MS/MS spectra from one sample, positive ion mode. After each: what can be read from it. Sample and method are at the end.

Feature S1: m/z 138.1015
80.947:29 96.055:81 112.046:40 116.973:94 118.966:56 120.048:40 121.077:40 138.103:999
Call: The ion is C7H12N3+. This scan alone may not settle the call. It comes off at 806 s.

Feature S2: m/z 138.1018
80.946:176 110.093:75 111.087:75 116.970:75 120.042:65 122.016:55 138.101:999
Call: Tentative composition C7H12N3+. This scan alone may not settle the call. It comes off at 812 s.

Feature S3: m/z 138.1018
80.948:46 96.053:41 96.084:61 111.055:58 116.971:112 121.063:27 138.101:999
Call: The ion is C7H12N3+. This scan alone may not settle the call. It comes off at 825 s.

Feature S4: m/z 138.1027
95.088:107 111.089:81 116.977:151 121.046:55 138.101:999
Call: C7H12N3+; most likely C7H11N3 as [M+H]+. No structure assigned. It comes off at 814 s.

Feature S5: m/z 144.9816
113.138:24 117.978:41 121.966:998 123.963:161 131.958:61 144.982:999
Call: Likely inorganic or metal-containing ion. (p = 0.80). It comes off at 817 s.

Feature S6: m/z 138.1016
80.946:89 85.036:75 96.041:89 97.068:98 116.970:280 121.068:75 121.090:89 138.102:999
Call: Tentative composition C7H12N3+. This scan alone may not settle the call. It comes off at 800 s.

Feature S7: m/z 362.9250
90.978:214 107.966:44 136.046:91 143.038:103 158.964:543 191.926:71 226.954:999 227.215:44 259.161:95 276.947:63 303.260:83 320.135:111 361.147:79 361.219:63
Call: Likely inorganic or metal-containing ion. (p = 0.80). It comes off at 819 s.

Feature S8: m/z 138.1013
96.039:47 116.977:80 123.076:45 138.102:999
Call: The ion is C7H12N3+. This scan alone may not settle the call. It comes off at 827 s.

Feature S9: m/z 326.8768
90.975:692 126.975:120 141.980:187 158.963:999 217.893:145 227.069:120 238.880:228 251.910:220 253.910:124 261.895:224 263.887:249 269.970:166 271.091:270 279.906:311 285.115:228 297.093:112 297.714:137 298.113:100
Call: Likely inorganic or metal-containing ion. This scan alone may not settle the call. (p = 0.73). It comes off at 803 s.

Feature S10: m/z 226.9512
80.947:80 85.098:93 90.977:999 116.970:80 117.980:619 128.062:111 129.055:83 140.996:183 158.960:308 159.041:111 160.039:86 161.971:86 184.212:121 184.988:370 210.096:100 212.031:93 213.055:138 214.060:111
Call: Likely inorganic or metal-containing ion. This scan alone may not settle the call. (p = 0.78). It comes off at 813 s.

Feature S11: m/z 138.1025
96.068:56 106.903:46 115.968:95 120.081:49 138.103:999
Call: C7H12N3+; most likely C7H11N3 as [M+H]+. No structure assigned. It comes off at 815 s.

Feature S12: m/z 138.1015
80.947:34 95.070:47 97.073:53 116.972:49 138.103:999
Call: Tentative composition C7H12N3+. This scan alone may not settle the call. It comes off at 818 s.

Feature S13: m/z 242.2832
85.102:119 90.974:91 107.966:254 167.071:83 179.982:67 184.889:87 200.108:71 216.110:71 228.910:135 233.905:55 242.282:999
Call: Tentative composition C16H36N+. It comes off at 824 s.

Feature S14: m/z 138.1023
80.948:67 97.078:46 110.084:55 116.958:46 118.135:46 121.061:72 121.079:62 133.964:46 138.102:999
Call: Tentative composition C7H12N3+. It comes off at 828 s.

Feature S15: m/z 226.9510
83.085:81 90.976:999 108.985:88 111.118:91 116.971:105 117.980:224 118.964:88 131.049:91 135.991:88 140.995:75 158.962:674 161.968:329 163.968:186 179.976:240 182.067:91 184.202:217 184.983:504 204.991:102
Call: Likely inorganic or metal-containing ion. (p = 0.80). It comes off at 811 s.

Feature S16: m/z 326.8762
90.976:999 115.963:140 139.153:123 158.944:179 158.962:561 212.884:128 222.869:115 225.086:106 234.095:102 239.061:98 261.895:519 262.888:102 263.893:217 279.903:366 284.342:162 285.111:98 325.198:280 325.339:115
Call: Likely inorganic or metal-containing ion. This scan alone may not settle the call. (p = 0.71). It comes off at 804 s.

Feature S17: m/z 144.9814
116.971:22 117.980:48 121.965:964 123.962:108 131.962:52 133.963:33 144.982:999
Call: Likely inorganic or metal-containing ion. (p = 0.80). It comes off at 820 s.

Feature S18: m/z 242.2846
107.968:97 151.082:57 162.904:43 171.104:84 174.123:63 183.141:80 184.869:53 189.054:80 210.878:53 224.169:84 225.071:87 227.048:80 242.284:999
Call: Tentative composition C16H36N+. It comes off at 803 s.

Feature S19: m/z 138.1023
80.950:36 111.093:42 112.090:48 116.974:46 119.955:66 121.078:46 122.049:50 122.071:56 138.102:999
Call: C7H12N3+; most likely C7H11N3 as [M+H]+. No structure assigned. It comes off at 822 s.

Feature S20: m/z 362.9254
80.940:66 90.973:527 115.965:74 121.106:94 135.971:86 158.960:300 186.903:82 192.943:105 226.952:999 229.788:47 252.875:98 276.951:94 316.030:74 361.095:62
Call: Likely inorganic or metal-containing ion. (p = 0.80). It comes off at 818 s.

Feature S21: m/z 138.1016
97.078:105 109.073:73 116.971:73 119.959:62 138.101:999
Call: The ion is C7H12N3+. This scan alone may not settle the call. It comes off at 807 s.

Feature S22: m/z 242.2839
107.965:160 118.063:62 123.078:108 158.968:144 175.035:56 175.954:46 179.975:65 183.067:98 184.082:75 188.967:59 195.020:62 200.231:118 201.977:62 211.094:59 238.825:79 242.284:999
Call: Tentative composition C16H36N+. It comes off at 823 s.

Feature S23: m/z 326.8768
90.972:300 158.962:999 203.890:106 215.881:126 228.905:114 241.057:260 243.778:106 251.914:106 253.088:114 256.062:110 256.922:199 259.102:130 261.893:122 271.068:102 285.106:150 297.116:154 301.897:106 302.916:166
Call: Likely inorganic or metal-containing ion. This scan alone may not settle the call. (p = 0.72). It comes off at 802 s.

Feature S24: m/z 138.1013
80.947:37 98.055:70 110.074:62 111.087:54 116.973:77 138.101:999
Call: Tentative composition C7H12N3+. This scan alone may not settle the call. It comes off at 821 s.

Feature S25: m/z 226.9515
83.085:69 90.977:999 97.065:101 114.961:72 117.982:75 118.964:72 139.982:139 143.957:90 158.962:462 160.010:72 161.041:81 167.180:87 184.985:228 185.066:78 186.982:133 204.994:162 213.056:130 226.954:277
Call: Likely inorganic or metal-containing ion. This scan alone may not settle the call. (p = 0.78). It comes off at 812 s.

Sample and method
Organism or sample type: Citrus sinensis
Instrument: maXis 4G
Preparation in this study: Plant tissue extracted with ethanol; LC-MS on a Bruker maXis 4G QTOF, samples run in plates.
Hlb disease rating: 3
Material: Leaf
Strain: Hamlin
Genotype: rootstock: Swingle
Health: Sick
Study: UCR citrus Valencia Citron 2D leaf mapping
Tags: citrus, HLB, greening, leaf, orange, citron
